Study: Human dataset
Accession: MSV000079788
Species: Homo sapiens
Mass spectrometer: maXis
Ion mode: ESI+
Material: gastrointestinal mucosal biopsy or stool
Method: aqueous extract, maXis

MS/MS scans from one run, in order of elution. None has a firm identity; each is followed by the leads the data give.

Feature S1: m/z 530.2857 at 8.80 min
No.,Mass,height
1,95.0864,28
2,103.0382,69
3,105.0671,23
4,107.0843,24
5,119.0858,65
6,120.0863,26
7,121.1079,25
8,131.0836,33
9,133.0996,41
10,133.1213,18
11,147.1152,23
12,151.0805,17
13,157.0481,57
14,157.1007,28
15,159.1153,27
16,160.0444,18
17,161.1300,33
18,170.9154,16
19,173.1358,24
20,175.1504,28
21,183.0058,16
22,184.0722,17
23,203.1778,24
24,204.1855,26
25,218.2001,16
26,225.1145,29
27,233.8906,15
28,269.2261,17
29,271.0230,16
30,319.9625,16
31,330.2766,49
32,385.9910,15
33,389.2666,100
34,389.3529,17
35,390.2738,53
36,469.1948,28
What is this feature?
Best ion formula, uncertain: C26H45NO8P+. (p = 0.61).
Annotated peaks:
m/z 390.2738 C20H41NO4P+
m/z 389.2666 C24H37O4+
m/z 330.2766 C22H36NO+
m/z 269.2261 C20H29+
m/z 203.1778 C15H23+
m/z 184.0722 C5H15NO4P+
m/z 159.1153 C12H15+
m/z 157.1007 C12H13+
m/z 157.0481 C7H9O4+
m/z 147.1152 C11H15+
m/z 133.1213 C7H17O2+
m/z 133.0996 C10H13+
m/z 119.0858 C9H11+
m/z 107.0843 C8H11+
m/z 103.0382 C4H7O3+
m/z 95.0864 C7H11+

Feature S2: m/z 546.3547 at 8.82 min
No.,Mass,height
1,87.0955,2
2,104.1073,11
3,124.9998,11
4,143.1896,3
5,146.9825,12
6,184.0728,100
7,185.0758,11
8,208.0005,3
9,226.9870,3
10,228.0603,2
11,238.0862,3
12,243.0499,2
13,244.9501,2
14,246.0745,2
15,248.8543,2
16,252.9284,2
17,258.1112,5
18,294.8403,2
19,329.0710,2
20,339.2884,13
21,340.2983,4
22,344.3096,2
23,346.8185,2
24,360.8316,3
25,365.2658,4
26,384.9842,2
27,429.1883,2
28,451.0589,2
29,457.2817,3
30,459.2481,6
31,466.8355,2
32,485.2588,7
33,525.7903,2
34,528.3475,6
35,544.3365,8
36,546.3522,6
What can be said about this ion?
Likely the lipid LPC 20:3 (C28H52NO7P, [M+H]+). (p = 0.79).
Annotated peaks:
m/z 546.3522 C28H53NO7P+ precursor
m/z 528.3475 C28H51NO6P+
m/z 459.2481 C23H40O7P+
m/z 365.2658 C22H37O4+
m/z 339.2884 C21H39O3+
m/z 184.0728 C5H15NO4P+
m/z 146.9825 C4H4O4P+
m/z 124.9998 C2H6O4P+
m/z 104.1073 C5H14NO+

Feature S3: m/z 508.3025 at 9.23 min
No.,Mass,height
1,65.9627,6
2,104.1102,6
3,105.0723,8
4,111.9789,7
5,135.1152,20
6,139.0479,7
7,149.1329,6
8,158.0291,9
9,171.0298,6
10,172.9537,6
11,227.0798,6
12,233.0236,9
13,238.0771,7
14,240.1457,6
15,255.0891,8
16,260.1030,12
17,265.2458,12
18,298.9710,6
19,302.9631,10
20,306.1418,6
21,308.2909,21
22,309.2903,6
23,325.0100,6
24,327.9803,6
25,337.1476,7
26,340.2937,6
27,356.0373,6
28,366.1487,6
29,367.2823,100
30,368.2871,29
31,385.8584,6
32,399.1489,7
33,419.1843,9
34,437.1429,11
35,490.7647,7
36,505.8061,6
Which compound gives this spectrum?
Likely the lipid PE 19:1 (C24H46NO8P, [M+H]+). (p = 0.76).
Annotated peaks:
m/z 367.2823 C22H39O4+
m/z 260.1030 C11H19NO4P+
m/z 149.1329 C11H17+
m/z 135.1152 C10H15+

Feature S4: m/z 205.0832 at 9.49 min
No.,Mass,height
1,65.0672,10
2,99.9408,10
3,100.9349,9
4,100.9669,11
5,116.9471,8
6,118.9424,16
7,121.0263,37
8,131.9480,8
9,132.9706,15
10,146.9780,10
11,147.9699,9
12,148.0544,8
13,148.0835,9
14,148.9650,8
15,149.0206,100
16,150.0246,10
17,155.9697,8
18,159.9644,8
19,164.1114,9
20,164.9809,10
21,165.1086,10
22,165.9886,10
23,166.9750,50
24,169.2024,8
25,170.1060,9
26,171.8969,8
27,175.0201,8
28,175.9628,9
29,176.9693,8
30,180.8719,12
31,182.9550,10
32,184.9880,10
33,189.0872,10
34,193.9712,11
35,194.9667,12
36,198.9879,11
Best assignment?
Best ion formula, uncertain: C10H14NaO3+. Some main peaks are unassigned, so the spectrum may be mixed.

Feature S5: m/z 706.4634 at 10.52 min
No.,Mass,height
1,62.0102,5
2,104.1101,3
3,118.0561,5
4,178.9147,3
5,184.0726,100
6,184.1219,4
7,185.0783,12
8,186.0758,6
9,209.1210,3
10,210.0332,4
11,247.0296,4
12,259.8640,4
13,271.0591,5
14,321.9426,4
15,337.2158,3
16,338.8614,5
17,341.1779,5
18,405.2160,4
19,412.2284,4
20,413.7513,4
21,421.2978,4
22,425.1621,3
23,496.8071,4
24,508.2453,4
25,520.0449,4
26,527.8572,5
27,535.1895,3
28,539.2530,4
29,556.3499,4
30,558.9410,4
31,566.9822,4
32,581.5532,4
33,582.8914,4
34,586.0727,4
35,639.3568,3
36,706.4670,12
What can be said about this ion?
C36H69NO10P+; most likely C36H68NO10P as [M+H]+. No structure assigned. (p = 0.76).
Annotated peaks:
m/z 706.4670 C36H69NO10P+ precursor
m/z 184.0726 C5H15NO4P+

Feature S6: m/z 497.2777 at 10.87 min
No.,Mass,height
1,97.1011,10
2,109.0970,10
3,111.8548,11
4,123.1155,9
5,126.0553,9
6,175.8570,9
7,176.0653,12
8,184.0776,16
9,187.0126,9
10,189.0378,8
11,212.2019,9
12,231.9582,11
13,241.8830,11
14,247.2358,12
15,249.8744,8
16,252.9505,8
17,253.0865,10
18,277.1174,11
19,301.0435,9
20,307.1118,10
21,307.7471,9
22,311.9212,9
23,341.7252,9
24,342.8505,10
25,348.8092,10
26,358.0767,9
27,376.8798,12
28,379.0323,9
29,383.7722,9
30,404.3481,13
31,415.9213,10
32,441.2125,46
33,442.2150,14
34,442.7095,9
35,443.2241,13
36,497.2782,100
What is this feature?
Best ion formula, uncertain: C28H43NaO4P+. This ion alone may not settle the call.

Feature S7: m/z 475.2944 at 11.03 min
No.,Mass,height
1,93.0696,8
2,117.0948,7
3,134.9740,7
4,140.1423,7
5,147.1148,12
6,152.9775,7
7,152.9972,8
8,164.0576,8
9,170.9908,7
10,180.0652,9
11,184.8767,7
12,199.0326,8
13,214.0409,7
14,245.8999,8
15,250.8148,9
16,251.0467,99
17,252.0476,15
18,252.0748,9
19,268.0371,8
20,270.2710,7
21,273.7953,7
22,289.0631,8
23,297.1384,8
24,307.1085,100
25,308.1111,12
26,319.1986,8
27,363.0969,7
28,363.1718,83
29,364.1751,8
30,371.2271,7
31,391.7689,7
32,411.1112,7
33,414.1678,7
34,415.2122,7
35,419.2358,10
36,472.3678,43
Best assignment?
Best ion formula, uncertain: C28H44O4P+. This scan alone may not settle the call. (p = 0.75).
Annotated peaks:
m/z 419.2358 C24H36O4P+
m/z 363.1718 C20H28O4P+
m/z 307.1085 C16H20O4P+
m/z 93.0696 C7H9+
Chance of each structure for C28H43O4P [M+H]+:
0.20 CC(C)(C)CC(C)(C)c1ccc(OP(=O)(O)Oc2ccc(C(C)(C)CC(C)(C)C)cc2)cc1
0.10 bis(4-tert-butylphenyl) 2-ethylhexyl phosphate, CCCCC(CC)COP(=O)(Oc1ccc(C(C)(C)C)cc1)Oc1ccc(C(C)(C)C)cc1
0.06 bis(2,4-ditert-butylphenyl) hydrogen phosphate, CC(C)(C)c1ccc(OP(=O)(O)Oc2ccc(C(C)(C)C)cc2C(C)(C)C)c(C(C)(C)C)c1
0.04 bis(4-octylphenyl) hydrogen phosphate, CCCCCCCCc1ccc(OP(=O)(O)Oc2ccc(CCCCCCCC)cc2)cc1
0.60 none of these

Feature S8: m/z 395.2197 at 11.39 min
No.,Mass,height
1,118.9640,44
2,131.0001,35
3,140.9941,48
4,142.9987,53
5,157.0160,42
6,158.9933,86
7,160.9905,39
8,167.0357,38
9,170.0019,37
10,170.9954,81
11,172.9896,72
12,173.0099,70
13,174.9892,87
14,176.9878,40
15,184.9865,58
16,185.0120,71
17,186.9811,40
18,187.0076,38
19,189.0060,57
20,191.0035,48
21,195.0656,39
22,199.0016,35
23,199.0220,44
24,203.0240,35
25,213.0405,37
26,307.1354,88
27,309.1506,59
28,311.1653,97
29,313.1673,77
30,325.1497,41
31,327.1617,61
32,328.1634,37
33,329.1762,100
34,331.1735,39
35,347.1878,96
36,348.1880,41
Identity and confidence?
Likely metal adduct ion. This scan alone may not settle the call. (p = 0.59)
